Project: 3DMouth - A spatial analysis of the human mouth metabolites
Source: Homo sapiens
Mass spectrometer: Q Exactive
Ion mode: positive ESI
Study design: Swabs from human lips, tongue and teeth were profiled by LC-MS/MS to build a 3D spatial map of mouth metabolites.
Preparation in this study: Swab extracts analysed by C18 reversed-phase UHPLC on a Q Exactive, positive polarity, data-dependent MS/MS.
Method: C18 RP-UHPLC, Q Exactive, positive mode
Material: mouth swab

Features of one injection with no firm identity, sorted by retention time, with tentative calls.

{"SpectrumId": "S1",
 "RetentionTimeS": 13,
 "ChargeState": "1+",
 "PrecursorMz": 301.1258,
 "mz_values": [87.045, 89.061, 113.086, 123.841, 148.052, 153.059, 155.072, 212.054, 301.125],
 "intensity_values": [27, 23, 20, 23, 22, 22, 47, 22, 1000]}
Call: Ion formula probably C12H22NaO7+. This scan alone may not settle the call.
Assigned peaks: 301.125: C12H22NaO7+ (precursor); 89.061: C4H9O2+; 87.045: C4H7O2+

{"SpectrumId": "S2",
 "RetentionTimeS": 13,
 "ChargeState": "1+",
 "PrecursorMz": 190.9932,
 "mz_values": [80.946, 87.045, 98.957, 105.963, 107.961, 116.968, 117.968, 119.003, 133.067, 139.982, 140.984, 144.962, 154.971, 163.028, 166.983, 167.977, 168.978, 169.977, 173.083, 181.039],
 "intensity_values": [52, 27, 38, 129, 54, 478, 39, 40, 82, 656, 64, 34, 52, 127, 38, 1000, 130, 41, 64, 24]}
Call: Reads as inorganic or metal-containing ion.

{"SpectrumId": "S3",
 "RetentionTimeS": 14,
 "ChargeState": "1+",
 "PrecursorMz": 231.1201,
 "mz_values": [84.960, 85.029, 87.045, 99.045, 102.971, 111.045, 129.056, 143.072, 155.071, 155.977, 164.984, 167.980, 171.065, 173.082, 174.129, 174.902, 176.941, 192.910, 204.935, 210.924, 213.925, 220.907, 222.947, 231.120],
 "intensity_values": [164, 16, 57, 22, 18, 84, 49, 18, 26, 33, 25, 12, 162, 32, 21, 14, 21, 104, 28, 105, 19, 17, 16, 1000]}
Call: Ion formula probably C9H20NaO5+. This scan alone may not settle the call.

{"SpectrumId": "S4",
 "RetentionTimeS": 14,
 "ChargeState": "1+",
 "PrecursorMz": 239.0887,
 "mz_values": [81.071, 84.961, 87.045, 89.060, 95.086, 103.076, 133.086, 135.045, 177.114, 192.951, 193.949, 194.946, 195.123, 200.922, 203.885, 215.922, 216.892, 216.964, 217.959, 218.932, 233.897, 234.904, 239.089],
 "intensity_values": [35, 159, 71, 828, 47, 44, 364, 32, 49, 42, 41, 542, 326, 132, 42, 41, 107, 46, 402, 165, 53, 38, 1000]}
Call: Ion formula probably C10H16NaO5+. Another ion of the same compound would help confirm this.

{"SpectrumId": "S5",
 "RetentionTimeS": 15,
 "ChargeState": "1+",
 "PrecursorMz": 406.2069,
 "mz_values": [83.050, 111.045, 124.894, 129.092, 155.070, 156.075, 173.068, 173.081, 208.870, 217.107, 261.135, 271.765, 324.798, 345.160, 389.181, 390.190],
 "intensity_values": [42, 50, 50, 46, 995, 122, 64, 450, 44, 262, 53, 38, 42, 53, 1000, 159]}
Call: Tentatively 1,4,7,14,17-pentaoxacyclotricosane-8,13,18,23-tetrone, O=C1CCCCC(=O)OCCOC(=O)CCCCC(=O)OCCOCCO1 or a related isomer (C18H28O9, [M+NH4]+).
Assigned peaks: 389.181: C18H29O9+ (NH3 lost); 261.135: C12H21O6+; 217.107: C10H17O5+; 173.081: C8H13O4+; 129.092: C7H13O2+; 111.045: C6H7O2+; 83.050: C5H7O+
Possible structures for C18H28O9 [M+NH4]+ (probability): 38% 1,4,7,14,17-pentaoxacyclotricosane-8,13,18,23-tetrone, O=C1CCCCC(=O)OCCOC(=O)CCCCC(=O)OCCOCCO1; 62% other

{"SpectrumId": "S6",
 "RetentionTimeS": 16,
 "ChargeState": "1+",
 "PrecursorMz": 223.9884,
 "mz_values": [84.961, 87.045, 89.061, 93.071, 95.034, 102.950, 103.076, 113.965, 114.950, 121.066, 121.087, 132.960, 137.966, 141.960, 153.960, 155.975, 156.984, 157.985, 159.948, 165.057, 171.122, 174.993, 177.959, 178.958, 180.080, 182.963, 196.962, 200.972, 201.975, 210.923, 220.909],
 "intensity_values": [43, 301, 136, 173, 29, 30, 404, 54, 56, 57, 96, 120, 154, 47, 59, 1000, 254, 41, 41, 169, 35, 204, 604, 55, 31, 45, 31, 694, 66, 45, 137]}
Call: Reads as inorganic or metal-containing ion.

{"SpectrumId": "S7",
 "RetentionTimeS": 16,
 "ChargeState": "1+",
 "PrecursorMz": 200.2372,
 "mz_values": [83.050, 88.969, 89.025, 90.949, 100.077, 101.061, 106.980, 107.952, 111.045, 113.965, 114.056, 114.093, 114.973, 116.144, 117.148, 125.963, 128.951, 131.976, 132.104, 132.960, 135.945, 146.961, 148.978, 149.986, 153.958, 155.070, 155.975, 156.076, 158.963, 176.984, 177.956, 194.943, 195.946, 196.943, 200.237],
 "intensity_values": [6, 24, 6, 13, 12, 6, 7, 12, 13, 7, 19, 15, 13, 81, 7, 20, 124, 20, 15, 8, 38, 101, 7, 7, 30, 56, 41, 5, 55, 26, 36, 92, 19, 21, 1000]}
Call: Ion formula probably C13H30N+. This scan alone may not settle the call.

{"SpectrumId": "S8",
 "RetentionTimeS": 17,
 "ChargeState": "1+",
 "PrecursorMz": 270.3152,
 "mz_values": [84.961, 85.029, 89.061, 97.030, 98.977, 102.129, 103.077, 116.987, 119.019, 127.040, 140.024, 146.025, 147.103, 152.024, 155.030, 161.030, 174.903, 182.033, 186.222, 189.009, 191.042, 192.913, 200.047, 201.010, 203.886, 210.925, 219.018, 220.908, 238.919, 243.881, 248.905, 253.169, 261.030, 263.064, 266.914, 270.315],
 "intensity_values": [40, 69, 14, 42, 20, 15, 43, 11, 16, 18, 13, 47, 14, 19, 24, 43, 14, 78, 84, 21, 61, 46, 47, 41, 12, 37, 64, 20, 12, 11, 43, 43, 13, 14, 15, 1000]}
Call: Ion formula probably C18H40N+.

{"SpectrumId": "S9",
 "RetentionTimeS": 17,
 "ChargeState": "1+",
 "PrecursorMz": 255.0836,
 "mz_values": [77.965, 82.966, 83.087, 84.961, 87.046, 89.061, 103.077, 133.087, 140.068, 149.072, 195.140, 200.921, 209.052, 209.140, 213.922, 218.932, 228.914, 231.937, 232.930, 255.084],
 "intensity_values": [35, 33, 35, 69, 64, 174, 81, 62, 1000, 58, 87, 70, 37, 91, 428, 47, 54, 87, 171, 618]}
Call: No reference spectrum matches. No formula scored well. Small ions: 89.061 C4H9O2+, 87.046 C4H7O2+. Commonly read as 89.061 (polyethylene glycol unit), though other structures fit.

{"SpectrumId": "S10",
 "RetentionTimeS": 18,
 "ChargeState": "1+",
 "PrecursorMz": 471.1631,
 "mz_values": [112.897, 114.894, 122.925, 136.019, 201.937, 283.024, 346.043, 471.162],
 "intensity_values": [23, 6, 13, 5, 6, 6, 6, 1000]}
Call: Composition C20H32KO10+; not identified further. Another ion of the same compound would help confirm this.

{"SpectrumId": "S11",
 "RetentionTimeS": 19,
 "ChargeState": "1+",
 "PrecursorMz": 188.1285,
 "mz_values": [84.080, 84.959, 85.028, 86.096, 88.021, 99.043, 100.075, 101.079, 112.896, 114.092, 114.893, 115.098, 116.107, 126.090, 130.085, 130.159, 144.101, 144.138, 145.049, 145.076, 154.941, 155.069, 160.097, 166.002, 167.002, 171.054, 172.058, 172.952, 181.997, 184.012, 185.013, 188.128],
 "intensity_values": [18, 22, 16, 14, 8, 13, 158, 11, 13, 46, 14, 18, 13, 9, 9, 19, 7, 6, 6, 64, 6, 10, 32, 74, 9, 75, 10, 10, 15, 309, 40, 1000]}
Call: Ion formula probably C9H18NO3+.

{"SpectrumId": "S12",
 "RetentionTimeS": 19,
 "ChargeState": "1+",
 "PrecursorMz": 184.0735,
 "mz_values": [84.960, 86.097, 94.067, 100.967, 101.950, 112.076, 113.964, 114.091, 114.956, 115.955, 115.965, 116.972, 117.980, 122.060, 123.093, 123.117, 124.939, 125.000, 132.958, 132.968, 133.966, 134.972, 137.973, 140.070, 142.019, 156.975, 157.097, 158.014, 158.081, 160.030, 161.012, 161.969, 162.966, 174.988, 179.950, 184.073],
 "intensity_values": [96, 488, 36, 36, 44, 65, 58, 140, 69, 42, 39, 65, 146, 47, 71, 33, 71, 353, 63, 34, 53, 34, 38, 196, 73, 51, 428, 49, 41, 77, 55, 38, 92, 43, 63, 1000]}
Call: Composition C5H15NO4P+; not identified further.

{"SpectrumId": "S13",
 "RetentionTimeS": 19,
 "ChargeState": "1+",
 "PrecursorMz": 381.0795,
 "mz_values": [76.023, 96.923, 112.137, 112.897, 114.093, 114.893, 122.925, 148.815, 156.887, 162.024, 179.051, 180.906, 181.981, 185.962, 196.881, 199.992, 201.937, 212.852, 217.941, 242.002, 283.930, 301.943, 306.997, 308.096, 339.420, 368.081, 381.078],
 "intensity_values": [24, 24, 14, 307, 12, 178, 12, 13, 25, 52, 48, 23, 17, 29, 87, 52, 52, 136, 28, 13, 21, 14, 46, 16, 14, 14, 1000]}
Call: Reads as inorganic or metal-containing ion.

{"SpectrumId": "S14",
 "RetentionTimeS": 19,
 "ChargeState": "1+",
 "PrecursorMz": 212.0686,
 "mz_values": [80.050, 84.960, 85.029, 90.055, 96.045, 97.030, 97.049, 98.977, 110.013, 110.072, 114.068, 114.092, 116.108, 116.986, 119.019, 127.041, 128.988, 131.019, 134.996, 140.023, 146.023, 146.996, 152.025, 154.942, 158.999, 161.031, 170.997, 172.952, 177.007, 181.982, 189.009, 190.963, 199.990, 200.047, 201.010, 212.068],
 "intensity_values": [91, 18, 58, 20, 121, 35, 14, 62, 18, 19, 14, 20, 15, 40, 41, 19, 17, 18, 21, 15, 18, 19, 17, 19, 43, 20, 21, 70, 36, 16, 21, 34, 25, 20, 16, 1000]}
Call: Ion formula probably C8H15KNO3+. Another ion of the same compound would help confirm this.

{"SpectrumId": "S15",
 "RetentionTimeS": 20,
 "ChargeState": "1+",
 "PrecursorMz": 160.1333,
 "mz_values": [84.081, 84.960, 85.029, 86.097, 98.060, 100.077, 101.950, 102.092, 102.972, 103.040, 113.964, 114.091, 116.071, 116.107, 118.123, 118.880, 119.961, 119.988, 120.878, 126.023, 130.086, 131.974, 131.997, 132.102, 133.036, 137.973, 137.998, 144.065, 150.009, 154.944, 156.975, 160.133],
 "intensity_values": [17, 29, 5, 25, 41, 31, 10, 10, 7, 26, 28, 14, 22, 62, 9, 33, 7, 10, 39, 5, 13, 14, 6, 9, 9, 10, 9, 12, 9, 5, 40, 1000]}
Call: Composition C8H18NO2+; not identified further.

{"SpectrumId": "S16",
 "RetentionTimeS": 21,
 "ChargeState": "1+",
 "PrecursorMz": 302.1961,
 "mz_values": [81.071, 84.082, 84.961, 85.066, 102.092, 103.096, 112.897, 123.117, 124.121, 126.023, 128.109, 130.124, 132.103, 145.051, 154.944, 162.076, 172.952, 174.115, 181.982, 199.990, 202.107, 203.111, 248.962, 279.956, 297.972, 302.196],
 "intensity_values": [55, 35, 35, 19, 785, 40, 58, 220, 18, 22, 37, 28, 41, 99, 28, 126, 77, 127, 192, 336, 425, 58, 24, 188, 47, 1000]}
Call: C15H28NO5+; most likely C15H27NO5 as [M+H]+. No structure assigned.
Assigned peaks: 302.196: C15H28NO5+ (precursor); 202.107: C9H16NO4+; 162.076: C6H12NO4+; 145.051: C6H9O4+; 132.103: C6H14NO2+; 128.109: C7H14NO+; 123.117: C9H15+; 102.092: C5H12NO+; 84.082: C5H10N+; 81.071: C6H9+
